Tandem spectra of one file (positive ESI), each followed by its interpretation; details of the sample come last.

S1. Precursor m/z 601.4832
strong (>30%): 149.0961 [C10H13O+] 151.1118 [C10H15O+] 171.1166 [C13H15+] 197.1327 [C15H17+] 213.1640 [C16H21+] 215.1424 [C15H19O+] 217.1574 [C15H21O+] 231.1747 [C16H23O+] 329.2488
medium (5-30%): 145.1008 147.1157 157.1010 [C12H13+] 159.1160 [C12H15+] 169.1033 185.1324 [C14H17+] 187.1480 [C14H19+] 211.1485 [C16H19+] 223.1478 [C17H19+] 232.1771 233.1537 [C15H21O2+] 293.2263 [C22H29+] 311.2379
Call: Best ion formula, uncertain: C38H65O5+. Confidence 0.79. Eluted at 6.4 min.

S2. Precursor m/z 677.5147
strong (>30%): 151.1122 [C10H15O+] 345.2435
medium (5-30%): 145.0998 152.1177 157.1005 [C12H13+] 161.1336 171.1156 [C13H15+] 177.1277 [C12H17O+] 183.1171 [C14H15+] 189.1264 [C13H17O+] 191.1421 [C13H19O+] 199.1452 203.1416 203.1796 [C15H23+] 211.1483 [C16H19+] 229.1588 [C16H21O+] 279.1968 327.2357 329.2500 346.2449 357.2771 [C24H37O2+] 675.4664
Call: Best ion formula, uncertain: C44H69O5+. Confidence 0.77. Eluted at 6.4 min.

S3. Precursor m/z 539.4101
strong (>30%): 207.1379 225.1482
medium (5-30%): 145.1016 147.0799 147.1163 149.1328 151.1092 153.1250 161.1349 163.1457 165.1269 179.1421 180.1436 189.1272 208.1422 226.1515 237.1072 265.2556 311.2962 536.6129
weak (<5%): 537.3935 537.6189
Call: By mass alone: 165.1269 C11H17O+. Eluted at 6.5 min.

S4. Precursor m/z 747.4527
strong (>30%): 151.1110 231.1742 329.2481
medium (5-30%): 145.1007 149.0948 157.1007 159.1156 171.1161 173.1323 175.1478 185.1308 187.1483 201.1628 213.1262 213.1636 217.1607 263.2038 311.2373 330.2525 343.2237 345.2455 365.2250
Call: By mass alone: 173.1323 C13H17+, 171.1161 C13H15+, 157.1007 C12H13+, 151.1110 C10H15O+. Eluted at 6.5 min.

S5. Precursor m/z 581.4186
strong (>30%): 581.4181 [C35H58NaO5+ (precursor)]
medium (5-30%): 153.1269 [C10H17O+] 181.1237 329.2519 369.2388 [C22H34NaO3+] 547.3741 579.4217
weak (<5%): 163.1462 171.1170 [C13H15+] 181.0864 [C10H13O3+] 227.1442 231.1763 239.1298 247.1296 [C13H20NaO3+] 249.1493 257.1504 [C15H22NaO2+] 505.3856 [C29H54NaO5+]
Call: Best ion formula, uncertain: C35H58NaO5+. This ion alone may not settle the call. Confidence 0.69. Eluted at 6.6 min.

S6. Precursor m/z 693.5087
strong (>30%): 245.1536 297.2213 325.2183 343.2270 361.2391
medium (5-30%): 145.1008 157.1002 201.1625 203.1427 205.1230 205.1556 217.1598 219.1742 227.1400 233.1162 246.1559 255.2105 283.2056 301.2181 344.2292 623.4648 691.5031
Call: Not annotated. Eluted at 6.6 min.

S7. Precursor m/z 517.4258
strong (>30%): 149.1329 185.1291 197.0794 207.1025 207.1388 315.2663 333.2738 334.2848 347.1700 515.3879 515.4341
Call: The ion is C33H57O4+. A better scan would help confirm this. Eluted at 6.7 min.

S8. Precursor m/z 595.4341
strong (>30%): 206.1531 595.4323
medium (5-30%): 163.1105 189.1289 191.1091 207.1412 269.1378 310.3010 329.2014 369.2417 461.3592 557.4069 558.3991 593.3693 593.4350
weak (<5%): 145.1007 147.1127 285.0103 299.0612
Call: Best ion formula, uncertain: C36H60NaO5+. This ion alone may not settle the call. Eluted at 6.7 min.

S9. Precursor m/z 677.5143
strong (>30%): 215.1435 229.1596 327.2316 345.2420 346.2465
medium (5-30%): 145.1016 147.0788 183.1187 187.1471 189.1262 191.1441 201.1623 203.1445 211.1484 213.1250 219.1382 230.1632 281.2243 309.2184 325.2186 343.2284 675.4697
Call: Not annotated. Eluted at 6.7 min.

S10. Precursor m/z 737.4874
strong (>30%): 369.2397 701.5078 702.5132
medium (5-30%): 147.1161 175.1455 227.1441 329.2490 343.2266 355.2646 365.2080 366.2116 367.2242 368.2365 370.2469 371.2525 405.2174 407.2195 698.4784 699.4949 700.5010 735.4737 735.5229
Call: Mass differences fit HCl to 701.5078. Eluted at 6.8 min.

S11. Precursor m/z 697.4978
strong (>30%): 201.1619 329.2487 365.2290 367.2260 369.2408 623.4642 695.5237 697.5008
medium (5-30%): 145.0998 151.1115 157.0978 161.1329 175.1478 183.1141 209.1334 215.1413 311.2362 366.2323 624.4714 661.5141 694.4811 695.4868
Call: By mass alone: 151.1115 C10H15O+. Eluted at 6.9 min.

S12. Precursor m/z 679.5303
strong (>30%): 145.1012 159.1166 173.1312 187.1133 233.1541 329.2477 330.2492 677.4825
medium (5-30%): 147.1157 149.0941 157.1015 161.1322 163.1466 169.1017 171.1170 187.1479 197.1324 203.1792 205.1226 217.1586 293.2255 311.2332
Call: By mass alone: 161.1322 C12H17+, 159.1166 C12H15+. Eluted at 7.0 min.

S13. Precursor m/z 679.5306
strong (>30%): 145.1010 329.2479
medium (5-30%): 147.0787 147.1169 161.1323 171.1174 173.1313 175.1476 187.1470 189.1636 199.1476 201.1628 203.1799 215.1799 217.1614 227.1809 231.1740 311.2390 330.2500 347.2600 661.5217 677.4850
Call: By mass alone: 161.1323 C12H17+. Eluted at 7.2 min.

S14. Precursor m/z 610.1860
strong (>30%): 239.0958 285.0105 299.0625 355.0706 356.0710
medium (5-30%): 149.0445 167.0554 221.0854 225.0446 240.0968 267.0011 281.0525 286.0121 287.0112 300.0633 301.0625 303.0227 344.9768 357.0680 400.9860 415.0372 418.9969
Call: Reads as siloxane background ion. Confidence 0.95. Eluted at 7.6 min.

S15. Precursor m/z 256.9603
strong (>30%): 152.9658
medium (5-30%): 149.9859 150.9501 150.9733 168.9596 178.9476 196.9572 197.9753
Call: Reads as inorganic or metal-containing ion. Confidence 0.80. Eluted at 11.3 min.

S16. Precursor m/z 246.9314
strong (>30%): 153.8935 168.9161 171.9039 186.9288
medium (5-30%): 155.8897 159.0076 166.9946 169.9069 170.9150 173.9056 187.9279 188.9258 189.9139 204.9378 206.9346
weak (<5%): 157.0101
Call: Reads as inorganic or metal-containing ion. Confidence 0.80. Eluted at 11.6 min.

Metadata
Acquired on: maXis
Study design: Synthetic mixtures of acyl esters were made by esterification with fatty acids of different chain lengths and analysed by LC-MS/MS to create reference MS/MS spectra. These spectra support reverse metabolomics searches of public data. No biological comparison is designed.
Run type: standard
Method: LC-MS/MS, maXis Q-ToF, positive mode
Material: synthetic acyl ester mixture with fatty acid C22:4
Study: Synthetic mixtures of acyl esters
Accession: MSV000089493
